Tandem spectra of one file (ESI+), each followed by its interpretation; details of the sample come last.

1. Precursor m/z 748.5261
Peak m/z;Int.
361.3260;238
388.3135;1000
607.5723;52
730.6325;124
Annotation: Composition C43H75NO7P+; not identified further. Likely class: Glycerophospholipids. This scan alone may not settle the call. Eluted at 3194 s.

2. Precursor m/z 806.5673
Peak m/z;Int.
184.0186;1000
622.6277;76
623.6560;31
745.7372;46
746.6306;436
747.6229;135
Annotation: Tentative composition C46H81NO8P+. Some main peaks are unassigned, so the spectrum may be mixed. Eluted at 3208 s.

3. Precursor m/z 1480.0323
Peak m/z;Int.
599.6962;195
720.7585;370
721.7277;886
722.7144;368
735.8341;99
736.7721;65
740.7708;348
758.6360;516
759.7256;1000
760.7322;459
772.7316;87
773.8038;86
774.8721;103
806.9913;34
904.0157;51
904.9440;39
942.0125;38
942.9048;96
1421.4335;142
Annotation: Composition C82H149N2O16P2+; not identified further. Another ion of the same compound would help confirm this. Some main peaks are unassigned, so the spectrum may be mixed. Eluted at 3211 s.

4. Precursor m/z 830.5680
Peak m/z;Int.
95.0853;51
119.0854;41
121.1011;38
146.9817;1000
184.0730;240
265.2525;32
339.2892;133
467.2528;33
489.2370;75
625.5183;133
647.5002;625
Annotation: Likely formula C46H82NO8P ([M+Na]+, ion C46H82NNaO8P+). Likely class: Glycerophospholipids. Eluted at 3226 s.

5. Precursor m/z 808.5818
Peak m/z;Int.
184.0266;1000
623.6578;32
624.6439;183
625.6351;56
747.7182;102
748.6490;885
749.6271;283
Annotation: Tentative composition C46H83NO8P+. Some main peaks are unassigned, so the spectrum may be mixed. Eluted at 3268 s.

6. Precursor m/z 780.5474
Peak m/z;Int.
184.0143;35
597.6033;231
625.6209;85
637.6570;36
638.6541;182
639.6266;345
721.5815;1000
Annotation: Tentative composition C42H80NNaO8P+. Eluted at 3273 s.

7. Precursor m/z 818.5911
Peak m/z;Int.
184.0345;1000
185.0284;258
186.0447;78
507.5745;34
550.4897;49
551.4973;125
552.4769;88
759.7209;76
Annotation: Tentative composition C44H85NO10P+. This scan alone may not settle the call. Eluted at 3286 s.

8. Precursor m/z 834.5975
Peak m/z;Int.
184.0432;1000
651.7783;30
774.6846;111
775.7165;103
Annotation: Tentative composition C48H85NO8P+. Eluted at 3299 s.

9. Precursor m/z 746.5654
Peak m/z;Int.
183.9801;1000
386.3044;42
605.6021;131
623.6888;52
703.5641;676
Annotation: A weak lead: PC 33:1, C41H80NO8P, [M+H]+. Eluted at 3312 s.

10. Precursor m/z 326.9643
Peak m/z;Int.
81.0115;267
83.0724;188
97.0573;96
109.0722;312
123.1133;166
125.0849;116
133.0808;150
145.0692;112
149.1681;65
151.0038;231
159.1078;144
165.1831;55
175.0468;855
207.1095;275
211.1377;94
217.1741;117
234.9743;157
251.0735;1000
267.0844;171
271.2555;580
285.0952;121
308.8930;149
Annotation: Likely inorganic or metal-containing ion. This scan alone may not settle the call. Eluted at 3322 s.

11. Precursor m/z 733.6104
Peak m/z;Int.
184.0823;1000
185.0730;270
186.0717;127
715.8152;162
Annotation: Tentative composition C41H84N2O6P+. The selected precursor is its M+2 isotope peak. Eluted at 3325 s.

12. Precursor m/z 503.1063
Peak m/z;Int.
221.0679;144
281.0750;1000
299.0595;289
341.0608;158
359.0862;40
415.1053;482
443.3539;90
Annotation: Likely siloxane background ion. This scan alone may not settle the call. Eluted at 3327 s.

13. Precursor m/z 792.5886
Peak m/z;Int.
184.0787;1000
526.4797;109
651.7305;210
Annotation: Tentative composition C46H83NO7P+. Some main peaks are unassigned, so the spectrum may be mixed. Eluted at 3329 s.

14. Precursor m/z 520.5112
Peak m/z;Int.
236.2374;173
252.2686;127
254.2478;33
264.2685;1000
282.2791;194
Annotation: Likely the lipid Cer 34:1;O2 (C34H67NO3, [M+H-H2O]+). Eluted at 3348 s.

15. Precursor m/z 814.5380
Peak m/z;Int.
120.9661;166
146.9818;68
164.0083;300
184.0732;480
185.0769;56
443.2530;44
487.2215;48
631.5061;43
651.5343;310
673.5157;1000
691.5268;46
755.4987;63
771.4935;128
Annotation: Tentative composition C45H78NNaO8P+. Likely class: Glycerophospholipids. Eluted at 3385 s.

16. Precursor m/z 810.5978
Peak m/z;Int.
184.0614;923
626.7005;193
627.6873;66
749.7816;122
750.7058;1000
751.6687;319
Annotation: Composition C46H85NO8P+; not identified further. Some main peaks are unassigned, so the spectrum may be mixed. Eluted at 3392 s.

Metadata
Sample origin: Papio anubis
Acquired on: LTQ Orbitrap Velos (Thermo Scientific)
Preparation in this study: Lipid extraction from fetal left ventricle tissue; nanoACQUITY UPLC HSS T3 reverse-phase column, positive ESI, LTQ Orbitrap Velos, m/z 200-2000.
Material: fetal cardiac tissue
Dataset: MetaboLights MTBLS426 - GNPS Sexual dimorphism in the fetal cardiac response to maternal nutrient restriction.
Tags: Papio anubis
Accession: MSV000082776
